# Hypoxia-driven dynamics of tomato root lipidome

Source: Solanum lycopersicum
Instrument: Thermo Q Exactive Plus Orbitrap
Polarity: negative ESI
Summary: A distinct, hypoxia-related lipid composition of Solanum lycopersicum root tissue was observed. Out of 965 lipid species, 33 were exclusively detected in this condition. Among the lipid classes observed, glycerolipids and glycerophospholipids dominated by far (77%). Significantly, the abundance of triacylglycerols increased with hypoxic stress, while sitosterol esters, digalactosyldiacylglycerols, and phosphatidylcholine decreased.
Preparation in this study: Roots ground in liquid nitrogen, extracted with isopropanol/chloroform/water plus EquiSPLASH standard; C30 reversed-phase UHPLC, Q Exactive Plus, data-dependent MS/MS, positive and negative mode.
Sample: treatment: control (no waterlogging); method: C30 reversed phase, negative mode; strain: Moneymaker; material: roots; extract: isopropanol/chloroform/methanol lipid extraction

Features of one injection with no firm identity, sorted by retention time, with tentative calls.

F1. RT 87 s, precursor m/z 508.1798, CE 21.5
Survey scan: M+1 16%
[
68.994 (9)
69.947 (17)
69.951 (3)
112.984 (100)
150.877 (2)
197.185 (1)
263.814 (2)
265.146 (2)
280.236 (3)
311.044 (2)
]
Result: Ion formula probably C22H31NNaO11-. This ion alone may not settle the call.

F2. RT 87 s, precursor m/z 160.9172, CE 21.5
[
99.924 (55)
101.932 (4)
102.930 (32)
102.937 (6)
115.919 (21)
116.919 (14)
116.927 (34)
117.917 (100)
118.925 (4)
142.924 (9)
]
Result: Likely inorganic or metal-containing ion. The spectrum may be mixed.

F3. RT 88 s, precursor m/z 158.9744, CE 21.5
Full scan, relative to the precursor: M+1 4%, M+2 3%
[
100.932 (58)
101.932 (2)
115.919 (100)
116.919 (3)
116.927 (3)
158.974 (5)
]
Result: Likely inorganic or metal-containing ion.

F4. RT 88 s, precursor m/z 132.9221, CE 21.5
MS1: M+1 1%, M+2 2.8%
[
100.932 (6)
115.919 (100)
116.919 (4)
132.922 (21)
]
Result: Likely inorganic or metal-containing ion. This scan alone may not settle the call.

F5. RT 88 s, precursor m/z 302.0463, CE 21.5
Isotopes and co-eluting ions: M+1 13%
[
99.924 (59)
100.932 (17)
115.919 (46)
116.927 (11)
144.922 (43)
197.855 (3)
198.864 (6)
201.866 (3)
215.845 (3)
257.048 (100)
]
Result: Likely inorganic or metal-containing ion.

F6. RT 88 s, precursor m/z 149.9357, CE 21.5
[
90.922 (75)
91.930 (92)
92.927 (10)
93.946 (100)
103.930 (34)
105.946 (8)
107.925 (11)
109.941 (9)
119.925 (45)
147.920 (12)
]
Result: Likely inorganic or metal-containing ion.

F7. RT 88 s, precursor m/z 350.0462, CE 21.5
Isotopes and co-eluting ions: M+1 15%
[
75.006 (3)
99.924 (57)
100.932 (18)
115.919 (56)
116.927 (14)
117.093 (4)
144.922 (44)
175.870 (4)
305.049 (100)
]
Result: Likely inorganic or metal-containing ion.

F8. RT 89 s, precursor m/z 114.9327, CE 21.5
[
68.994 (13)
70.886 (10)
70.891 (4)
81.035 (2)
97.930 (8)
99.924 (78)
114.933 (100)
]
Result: Likely inorganic or metal-containing ion. This scan alone may not settle the call.
